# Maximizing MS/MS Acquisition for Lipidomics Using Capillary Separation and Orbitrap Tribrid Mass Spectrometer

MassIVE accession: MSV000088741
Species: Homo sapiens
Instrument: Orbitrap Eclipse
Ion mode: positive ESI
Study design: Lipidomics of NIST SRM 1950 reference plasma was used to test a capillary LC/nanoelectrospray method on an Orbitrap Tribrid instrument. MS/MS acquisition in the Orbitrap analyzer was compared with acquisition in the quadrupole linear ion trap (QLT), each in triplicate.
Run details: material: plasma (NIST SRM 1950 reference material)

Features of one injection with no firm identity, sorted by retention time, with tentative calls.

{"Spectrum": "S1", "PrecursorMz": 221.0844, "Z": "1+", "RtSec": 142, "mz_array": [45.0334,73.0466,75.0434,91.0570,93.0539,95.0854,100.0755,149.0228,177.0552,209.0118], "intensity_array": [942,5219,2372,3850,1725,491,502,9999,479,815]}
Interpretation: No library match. No confident formula. Fragments with one fitting formula: 93.0539 C3H9O3+, 75.0434 C3H7O2+, 45.0334 C2H5O+.

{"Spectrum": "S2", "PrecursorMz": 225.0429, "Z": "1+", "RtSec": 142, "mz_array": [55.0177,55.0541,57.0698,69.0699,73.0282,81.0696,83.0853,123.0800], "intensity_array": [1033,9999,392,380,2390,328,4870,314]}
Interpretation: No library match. Formula candidates: C7H13O6S+ (79% of fragment height). The first would be C7H12O6S as [M+H]+. If C7H13O6S+: fragments: 83.0853 C6H11+, 73.0282 C3H5O2+, 55.0541 C4H7+, 55.0177 C3H3O+.

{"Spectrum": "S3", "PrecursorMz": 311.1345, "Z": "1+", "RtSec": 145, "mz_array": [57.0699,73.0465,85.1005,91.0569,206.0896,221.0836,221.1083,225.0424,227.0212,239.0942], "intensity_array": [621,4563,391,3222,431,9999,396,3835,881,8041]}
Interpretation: Reads as siloxane background ion. Confidence 0.95.

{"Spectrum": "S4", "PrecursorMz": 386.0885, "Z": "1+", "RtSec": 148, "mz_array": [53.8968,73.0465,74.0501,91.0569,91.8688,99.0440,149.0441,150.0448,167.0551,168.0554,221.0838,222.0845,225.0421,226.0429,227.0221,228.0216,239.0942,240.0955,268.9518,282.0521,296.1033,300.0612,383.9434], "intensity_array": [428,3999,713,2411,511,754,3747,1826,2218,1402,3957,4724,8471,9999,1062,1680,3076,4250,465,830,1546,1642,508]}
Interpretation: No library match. No confident formula. Fragments with one fitting formula: 168.0554 C10H6N3+, 149.0441 C5H9O5+, 99.0440 C5H7O2+.

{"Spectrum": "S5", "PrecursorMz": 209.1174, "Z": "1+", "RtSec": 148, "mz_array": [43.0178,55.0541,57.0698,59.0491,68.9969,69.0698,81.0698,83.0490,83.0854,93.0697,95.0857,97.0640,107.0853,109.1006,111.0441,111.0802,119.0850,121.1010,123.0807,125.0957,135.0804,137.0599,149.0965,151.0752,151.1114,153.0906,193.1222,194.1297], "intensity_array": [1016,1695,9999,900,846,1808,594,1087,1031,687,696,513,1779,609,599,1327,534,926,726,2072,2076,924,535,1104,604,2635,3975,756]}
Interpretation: Ion C12H17O3+, likely [M+H]+ of C12H16O3; structure open. Confidence 0.76.
Peaks: 43.0178 = C2H3O+; 55.0541 = C4H7+; 57.0698 = C4H9+; 59.0491 = C3H7O+; 68.9969 = C3HO2+; 69.0698 = C5H9+; 81.0698 = C6H9+; 83.0490 = C5H7O+; 83.0854 = C6H11+; 93.0697 = C7H9+; 95.0857 = C7H11+; 97.0640 = C6H9O+; 107.0853 = C8H11+; 109.1006 = C8H13+; 111.0441 = C6H7O2+; 111.0802 = C7H11O+; 119.0850 = C9H11+; 121.1010 = C9H13+; 123.0807 = C8H11O+; 125.0957 = C8H13O+; 135.0804 = C9H11O+; 137.0599 = C8H9O2+; 149.0965 = C10H13O+; 151.0752 = C9H11O2+; 151.1114 = C10H15O+; 153.0906 = C9H13O2+

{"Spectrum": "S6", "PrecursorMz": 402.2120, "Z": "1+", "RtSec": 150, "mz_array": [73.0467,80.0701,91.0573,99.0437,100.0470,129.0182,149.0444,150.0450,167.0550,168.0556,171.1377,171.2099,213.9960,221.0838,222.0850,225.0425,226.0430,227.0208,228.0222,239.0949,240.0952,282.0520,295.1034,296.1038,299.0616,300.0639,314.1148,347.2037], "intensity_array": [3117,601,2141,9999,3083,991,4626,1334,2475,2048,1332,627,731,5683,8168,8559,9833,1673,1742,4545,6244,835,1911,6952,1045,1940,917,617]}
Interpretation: Reads as siloxane background ion. This scan alone may not settle the call. Confidence 0.93.

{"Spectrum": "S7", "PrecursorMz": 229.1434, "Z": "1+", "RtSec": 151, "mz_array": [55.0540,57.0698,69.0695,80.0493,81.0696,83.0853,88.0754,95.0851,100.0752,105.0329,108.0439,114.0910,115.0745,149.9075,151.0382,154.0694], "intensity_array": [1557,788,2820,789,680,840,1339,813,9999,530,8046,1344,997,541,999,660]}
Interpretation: Tentative composition C12H21O4+. This ion alone may not settle the call. Much of the strong signal is not assigned to this ion.

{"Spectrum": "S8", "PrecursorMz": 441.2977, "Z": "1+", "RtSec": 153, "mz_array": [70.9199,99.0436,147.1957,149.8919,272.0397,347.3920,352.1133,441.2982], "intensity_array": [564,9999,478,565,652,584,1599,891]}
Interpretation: [M+Na]+ of C26H42O4; best candidate, uncertain: Maxacalcitol, C=C1C(=CC=C2CCCC3(C)C2CCC3C(C)OCCC(C)(C)O)CC(O)CC1O. Confidence 0.64.
Peaks: 99.0436 = C5H7O2+; 441.2982 = C26H42NaO4+ (precursor)
Ranked candidates for C26H42O4 [M+Na]+: Maxacalcitol, C=C1C(=CC=C2CCCC3(C)C2CCC3C(C)OCCC(C)(C)O)CC(O)CC1O (0.64); not listed (0.36)

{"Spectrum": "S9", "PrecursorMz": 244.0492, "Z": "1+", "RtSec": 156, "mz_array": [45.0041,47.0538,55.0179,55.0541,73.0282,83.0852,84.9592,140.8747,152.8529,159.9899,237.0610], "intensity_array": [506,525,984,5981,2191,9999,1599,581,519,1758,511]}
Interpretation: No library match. No confident formula. Fragments with one fitting formula: 83.0852 C6H11+, 73.0282 C3H5O2+, 55.0541 C4H7+, 55.0179 C3H3O+.

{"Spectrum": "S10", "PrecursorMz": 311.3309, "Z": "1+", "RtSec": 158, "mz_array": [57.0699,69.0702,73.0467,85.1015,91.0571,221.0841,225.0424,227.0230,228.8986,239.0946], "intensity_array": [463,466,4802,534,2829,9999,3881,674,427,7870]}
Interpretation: Reads as siloxane background ion. Confidence 0.95.

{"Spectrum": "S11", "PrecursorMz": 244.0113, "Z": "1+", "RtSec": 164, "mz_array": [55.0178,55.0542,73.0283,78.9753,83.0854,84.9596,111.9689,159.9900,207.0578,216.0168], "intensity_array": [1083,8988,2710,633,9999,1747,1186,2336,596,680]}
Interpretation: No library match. No confident formula. Losses from the precursor: C5H8O4 to 111.9689. Fragments with one fitting formula: 73.0283 C3H5O2+, 55.0178 C3H3O+.

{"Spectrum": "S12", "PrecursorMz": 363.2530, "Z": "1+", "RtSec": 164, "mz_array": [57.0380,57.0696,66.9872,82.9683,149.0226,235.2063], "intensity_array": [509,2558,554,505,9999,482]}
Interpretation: Ion C22H35O4+, likely [M+H]+ of C22H34O4; structure open. Confidence 0.86.
Peaks: 57.0696 = C4H9+; 149.0226 = C8H5O3+
Ranked candidates for C22H34O4 [M+H]+: Diheptyl phthalate, CCCCCCCOC(=O)c1ccccc1C(=O)OCCCCCCC (0.30); Diisoheptyl phthalate, CC(C)CCCCOC(=O)c1ccccc1C(=O)OCCCCC(C)C (0.13); 2-tetradecoxycarbonylbenzoic acid, CCCCCCCCCCCCCCOC(=O)c1ccccc1C(=O)O (0.04); 2-(12-methyltridecoxycarbonyl)benzoic acid, CC(C)CCCCCCCCCCCOC(=O)c1ccccc1C(=O)O (0.03); Hexyl octyl phthalate, CCCCCCCCOC(=O)c1ccccc1C(=O)OCCCCCC (0.03); not listed (0.47)

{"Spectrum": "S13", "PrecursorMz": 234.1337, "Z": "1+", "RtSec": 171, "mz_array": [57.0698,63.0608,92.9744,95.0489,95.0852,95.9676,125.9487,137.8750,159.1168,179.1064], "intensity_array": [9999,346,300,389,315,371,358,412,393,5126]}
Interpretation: Tentative composition C10H20NO5+. This scan alone may not settle the call. Confidence 0.83.
Peaks: 57.0698 = C4H9+

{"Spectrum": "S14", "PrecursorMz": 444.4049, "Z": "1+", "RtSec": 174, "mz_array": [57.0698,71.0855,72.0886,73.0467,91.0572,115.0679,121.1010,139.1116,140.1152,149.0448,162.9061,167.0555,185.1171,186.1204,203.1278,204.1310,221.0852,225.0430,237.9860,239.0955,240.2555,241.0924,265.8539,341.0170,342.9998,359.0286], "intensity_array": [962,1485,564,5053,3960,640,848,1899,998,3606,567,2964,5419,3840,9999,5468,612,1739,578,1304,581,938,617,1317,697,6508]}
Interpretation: Ion C26H54NO4+, likely [M+NH4]+ of C26H50O4; structure open. Much of the strong signal is not assigned to this ion.

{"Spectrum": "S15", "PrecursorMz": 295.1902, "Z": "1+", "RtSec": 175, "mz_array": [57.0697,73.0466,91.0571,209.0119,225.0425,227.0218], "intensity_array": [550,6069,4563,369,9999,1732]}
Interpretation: Reads as siloxane background ion. Confidence 0.95.

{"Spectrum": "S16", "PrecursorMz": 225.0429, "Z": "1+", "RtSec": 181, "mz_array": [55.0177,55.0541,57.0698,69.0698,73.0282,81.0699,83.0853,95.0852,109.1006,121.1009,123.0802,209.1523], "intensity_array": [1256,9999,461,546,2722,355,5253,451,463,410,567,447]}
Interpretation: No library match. Formula candidates: C7H13O6S+ (68% of fragment height). The first would be C7H12O6S as [M+H]+. If C7H13O6S+: fragment formulas: 95.0852 C7H11+, 83.0853 C6H11+, 73.0282 C3H5O2+, 69.0698 C5H9+, 57.0698 C4H9+, 55.0541 C4H7+, 55.0177 C3H3O+.

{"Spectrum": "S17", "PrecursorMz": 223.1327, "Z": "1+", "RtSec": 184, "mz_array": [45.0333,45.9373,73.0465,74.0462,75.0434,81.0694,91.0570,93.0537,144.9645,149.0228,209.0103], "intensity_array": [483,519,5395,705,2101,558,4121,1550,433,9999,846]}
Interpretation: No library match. No confident formula. Fragments with one fitting formula: 81.0694 C6H9+, 75.0434 C3H7O2+.

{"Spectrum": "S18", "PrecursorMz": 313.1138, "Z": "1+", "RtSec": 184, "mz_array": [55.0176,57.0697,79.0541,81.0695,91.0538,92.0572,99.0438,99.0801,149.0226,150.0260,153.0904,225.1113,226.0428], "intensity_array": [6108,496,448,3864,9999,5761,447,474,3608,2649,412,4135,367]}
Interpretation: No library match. No confident formula. Fragments with one fitting formula: 91.0538 C7H7+, 81.0695 C6H9+, 55.0176 C3H3O+. Often a marker: 91.0538 (benzyl or tropylium); isomers are possible.

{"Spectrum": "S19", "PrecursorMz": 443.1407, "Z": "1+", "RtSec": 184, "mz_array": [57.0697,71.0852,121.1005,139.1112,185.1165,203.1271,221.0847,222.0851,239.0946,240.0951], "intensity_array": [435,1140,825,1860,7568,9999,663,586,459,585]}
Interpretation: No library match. No confident formula. Fragments with one fitting formula: 139.1112 C9H15O+, 121.1005 C9H13+, 71.0852 C5H11+.
